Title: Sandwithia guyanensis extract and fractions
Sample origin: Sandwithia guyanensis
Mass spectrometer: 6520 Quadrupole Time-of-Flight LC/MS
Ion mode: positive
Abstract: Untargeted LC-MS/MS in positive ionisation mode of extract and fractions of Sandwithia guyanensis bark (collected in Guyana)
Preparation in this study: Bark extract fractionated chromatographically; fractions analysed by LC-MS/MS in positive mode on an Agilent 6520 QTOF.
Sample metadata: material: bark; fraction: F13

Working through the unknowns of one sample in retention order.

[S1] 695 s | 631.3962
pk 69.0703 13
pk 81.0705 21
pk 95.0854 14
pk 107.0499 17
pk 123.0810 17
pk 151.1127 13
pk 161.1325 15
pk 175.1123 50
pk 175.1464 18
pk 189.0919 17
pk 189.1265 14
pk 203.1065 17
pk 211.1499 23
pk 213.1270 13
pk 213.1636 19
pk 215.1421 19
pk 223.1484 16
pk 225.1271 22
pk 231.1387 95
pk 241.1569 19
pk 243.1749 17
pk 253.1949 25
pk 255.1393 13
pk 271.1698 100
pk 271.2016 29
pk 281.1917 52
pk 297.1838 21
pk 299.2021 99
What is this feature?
Low-mass fragments fit 161.1325 C12H17+, 123.0810 C8H11O+, 107.0499 C7H7O+, 95.0854 C7H11+, 81.0705 C6H9+, 69.0703 C5H9+.

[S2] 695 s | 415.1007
pk 69.0697 5 "C5H9+"
pk 83.0123 9 "C4H3O2+"
pk 128.0617 4
pk 191.0327 6
pk 215.0708 9 "C13H11O3+"
pk 231.0660 27 "C13H11O4+"
pk 241.0492 17 "C14H9O4+"
pk 243.0655 5 "C14H11O4+"
pk 245.0826 6
pk 257.0438 7 "C14H9O5+"
pk 257.0793 5
pk 259.0615 100
pk 265.0506 9 "C16H9O4+"
pk 269.0825 4
pk 271.0962 6 "C16H15O4+"
pk 284.0665 4
pk 285.0775 7
pk 297.0775 13
pk 301.0719 6 "C16H13O6+"
pk 313.0356 64 "C16H9O7+"
pk 313.0704 24 "C17H13O6+"
pk 315.0500 18 "C16H11O7+"
pk 325.0702 15 "C18H13O6+ loss of C3H6O3"
pk 327.0884 7
pk 337.0365 9
pk 341.0663 26 "C18H13O7+ loss of C3H6O2"
pk 369.0609 23 "C19H13O8+ loss of C2H6O"
pk 369.0917 8
What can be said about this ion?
The ion is C21H19O9+.

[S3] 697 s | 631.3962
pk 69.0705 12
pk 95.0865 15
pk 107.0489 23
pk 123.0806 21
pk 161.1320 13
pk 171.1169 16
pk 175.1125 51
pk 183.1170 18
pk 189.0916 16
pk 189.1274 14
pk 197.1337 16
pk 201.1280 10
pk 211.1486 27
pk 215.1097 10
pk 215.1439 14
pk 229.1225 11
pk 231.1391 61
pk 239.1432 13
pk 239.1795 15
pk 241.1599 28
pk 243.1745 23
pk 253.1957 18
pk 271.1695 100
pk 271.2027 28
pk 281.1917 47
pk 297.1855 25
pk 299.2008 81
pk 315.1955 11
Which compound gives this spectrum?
Low-mass fragments fit 171.1169 C13H15+, 161.1320 C12H17+, 123.0806 C8H11O+, 69.0705 C5H9+.

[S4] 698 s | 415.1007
pk 83.0130 8 "C4H3O2+"
pk 149.0621 3
pk 193.0496 8 "C10H9O4+"
pk 215.0694 4
pk 229.0508 8
pk 231.0671 19
pk 241.0502 12 "C14H9O4+"
pk 241.0872 4
pk 243.0664 6 "C14H11O4+"
pk 245.0843 4
pk 257.0467 10
pk 259.0613 100 "C14H11O5+"
pk 265.0497 8 "C16H9O4+"
pk 267.0661 9 "C16H11O4+"
pk 285.0411 6
pk 285.0786 9
pk 295.0630 6
pk 297.0759 13 "C17H13O5+"
pk 313.0350 33 "C16H9O7+"
pk 313.0685 13
pk 315.0496 10 "C16H11O7+"
pk 315.0853 4
pk 325.0709 3
pk 327.0855 11 "C18H15O6+ loss of C3H4O3"
pk 337.0341 6
pk 339.0536 5
pk 341.0649 31 "C18H13O7+ loss of C3H6O2"
pk 369.0622 12 "C19H13O8+ loss of C2H6O"
What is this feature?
[M+H]+ of C21H18O9; a weak lead is CCOC1OC(=O)c2c(O)c(C)c3c(c21)Oc1c(C=O)c(OC)cc(C)c1C(=O)O3 or something close to it.
Chance of each structure for C21H18O9 [M+H]+: 27% CCOC1OC(=O)c2c(O)c(C)c3c(c21)Oc1c(C=O)c(OC)cc(C)c1C(=O)O3; 7% CCOc1c(C)c2c(c3c1C(=O)OC3O)Oc1c(C=O)c(OC)cc(C)c1C(=O)O2; 66% none of these

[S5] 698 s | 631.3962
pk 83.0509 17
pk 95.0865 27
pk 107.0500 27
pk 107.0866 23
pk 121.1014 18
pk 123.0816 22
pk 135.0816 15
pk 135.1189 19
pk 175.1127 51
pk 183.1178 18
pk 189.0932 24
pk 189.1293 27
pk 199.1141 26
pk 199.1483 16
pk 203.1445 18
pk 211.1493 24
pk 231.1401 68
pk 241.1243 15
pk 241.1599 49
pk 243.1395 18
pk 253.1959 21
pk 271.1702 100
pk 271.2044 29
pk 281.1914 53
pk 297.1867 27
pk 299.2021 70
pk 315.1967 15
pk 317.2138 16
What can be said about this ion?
Low-mass fragments fit 121.1014 C9H13+.

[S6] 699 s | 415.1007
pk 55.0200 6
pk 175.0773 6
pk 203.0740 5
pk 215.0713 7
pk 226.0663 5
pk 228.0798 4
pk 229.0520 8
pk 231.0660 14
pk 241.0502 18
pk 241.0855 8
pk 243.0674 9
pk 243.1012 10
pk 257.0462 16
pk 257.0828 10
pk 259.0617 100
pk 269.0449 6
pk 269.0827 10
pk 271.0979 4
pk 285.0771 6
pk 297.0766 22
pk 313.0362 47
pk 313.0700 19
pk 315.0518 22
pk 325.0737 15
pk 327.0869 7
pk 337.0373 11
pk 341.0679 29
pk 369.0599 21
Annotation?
Mass differences fit C2H6O to 369.0599.

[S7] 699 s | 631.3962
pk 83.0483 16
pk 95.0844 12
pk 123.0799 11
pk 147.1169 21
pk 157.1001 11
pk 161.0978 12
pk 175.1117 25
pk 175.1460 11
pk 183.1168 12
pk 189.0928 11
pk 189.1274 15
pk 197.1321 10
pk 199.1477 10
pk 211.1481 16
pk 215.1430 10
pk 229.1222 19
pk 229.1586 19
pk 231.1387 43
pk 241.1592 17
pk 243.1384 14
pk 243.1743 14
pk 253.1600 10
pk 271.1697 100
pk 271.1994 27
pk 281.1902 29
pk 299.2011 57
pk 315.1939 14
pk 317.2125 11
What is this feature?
Low-mass fragments fit 147.1169 C11H15+.

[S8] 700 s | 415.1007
pk 63.9586 4
pk 69.0689 5
pk 115.0527 4
pk 203.0705 5 "C12H11O3+"
pk 217.0830 5
pk 231.0648 35 "C13H11O4+"
pk 241.0492 30 "C14H9O4+"
pk 243.0638 13
pk 245.0793 7
pk 257.0450 17 "C14H9O5+"
pk 259.0613 100 "C14H11O5+"
pk 260.0652 7
pk 265.0473 13
pk 285.0747 7 "C16H13O5+"
pk 286.0496 7
pk 297.0775 14
pk 301.0716 5 "C16H13O6+"
pk 312.0654 3
pk 313.0344 48 "C16H9O7+"
pk 313.0689 27
pk 315.0478 10
pk 315.0825 6
pk 325.0709 31 "C18H13O6+ loss of C3H6O3"
pk 327.0800 3
pk 337.0337 10
pk 341.0670 22 "C18H13O7+ loss of C3H6O2"
pk 353.0681 12
pk 369.0593 30 "C19H13O8+ loss of C2H6O"
Annotation?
[M+H]+ of C21H18O9; a weak lead is CCOC1OC(=O)c2c(O)c(C)c3c(c21)Oc1c(C=O)c(OC)cc(C)c1C(=O)O3 or something close to it.
Chance of each structure for C21H18O9 [M+H]+: 27% CCOC1OC(=O)c2c(O)c(C)c3c(c21)Oc1c(C=O)c(OC)cc(C)c1C(=O)O3; 7% CCOc1c(C)c2c(c3c1C(=O)OC3O)Oc1c(C=O)c(OC)cc(C)c1C(=O)O2; 66% none of these

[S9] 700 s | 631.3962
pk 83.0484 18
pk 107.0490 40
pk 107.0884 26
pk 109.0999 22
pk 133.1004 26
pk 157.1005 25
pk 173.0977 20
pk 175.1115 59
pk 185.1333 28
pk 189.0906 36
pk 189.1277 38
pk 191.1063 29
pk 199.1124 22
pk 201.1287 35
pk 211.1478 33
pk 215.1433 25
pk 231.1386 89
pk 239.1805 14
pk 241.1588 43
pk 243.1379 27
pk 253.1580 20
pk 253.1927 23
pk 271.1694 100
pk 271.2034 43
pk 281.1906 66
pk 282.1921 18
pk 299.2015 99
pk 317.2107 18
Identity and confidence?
Low-mass fragments fit 157.1005 C12H13+, 107.0490 C7H7O+.

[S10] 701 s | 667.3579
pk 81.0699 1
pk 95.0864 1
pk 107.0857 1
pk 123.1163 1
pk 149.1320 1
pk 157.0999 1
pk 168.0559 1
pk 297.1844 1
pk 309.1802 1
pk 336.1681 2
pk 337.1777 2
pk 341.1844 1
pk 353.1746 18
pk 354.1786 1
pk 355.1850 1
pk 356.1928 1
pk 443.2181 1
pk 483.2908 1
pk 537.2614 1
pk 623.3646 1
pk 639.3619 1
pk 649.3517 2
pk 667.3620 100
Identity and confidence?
Mass differences fit H2O to 649.3517. Low-mass fragments fit 149.1320 C11H17+, 81.0699 C6H9+.

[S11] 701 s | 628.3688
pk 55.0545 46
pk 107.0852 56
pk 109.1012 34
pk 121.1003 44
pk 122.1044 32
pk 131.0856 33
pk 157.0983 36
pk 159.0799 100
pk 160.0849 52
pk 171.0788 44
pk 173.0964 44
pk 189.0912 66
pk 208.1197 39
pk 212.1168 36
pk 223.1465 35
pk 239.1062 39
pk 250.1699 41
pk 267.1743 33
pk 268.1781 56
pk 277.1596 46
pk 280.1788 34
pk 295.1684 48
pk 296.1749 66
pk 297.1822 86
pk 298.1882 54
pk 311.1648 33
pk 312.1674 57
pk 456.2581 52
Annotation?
Low-mass fragments fit 131.0856 C10H11+, 109.1012 C8H13+, 107.0852 C8H11+, 55.0545 C4H7+.

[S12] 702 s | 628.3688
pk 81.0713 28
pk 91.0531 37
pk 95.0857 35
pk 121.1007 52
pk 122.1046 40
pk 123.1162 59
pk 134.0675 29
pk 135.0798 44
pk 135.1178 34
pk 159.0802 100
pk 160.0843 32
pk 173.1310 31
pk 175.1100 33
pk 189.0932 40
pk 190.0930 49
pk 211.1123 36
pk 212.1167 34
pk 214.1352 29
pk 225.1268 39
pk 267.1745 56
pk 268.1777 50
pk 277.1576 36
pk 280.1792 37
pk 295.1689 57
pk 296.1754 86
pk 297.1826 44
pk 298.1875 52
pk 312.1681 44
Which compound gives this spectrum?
Low-mass fragments fit 123.1162 C9H15+, 121.1007 C9H13+, 95.0857 C7H11+.

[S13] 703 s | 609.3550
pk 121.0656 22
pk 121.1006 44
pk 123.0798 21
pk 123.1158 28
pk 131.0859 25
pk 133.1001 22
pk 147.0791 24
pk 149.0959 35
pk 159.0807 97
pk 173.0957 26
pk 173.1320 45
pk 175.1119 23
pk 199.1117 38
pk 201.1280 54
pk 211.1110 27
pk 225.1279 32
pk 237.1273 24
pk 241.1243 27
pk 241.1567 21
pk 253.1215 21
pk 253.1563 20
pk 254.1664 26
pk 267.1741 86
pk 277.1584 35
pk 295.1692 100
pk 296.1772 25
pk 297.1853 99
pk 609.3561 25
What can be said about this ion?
Ranked ion formulas (unconfirmed): C40H49O5+ (score 0.68, explains 88%). The first would be C40H48O5 as [M+H]+. Assuming C40H49O5+: peaks explained: 297.1853 C20H25O2+, 295.1692 C20H23O2+, 277.1584 C20H21O+, 267.1741 C19H23O+, 253.1215 C17H17O2+, 237.1273 C17H17O+, 225.1279 C16H17O+, 211.1110 C15H15O+, 201.1280 C14H17O+, 199.1117 C14H15O+, 175.1119 C12H15O+, 173.1320 C13H17+, 173.0957 C12H13O+, 159.0807 C11H11O+, 149.0959 C10H13O+, 131.0859 C10H11+, 123.0798 C8H11O+, 121.1006 C9H13+, 121.0656 C8H9O+.

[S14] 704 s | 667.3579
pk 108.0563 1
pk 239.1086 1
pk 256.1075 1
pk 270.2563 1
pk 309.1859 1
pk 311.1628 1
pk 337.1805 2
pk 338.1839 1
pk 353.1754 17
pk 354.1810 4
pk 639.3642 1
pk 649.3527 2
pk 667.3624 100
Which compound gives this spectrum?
Ranked ion formulas (unconfirmed): C40H52NaO7+ (score 0.09, explains 95%).

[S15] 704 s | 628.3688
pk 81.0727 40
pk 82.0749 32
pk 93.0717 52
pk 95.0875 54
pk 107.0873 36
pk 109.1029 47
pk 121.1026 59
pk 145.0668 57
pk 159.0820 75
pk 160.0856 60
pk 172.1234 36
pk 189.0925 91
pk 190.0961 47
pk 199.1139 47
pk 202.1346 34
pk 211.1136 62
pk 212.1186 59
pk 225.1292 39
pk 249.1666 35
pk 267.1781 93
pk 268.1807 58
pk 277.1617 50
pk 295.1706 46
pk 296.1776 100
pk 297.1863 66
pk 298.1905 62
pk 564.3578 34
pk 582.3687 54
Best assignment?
Not annotated.
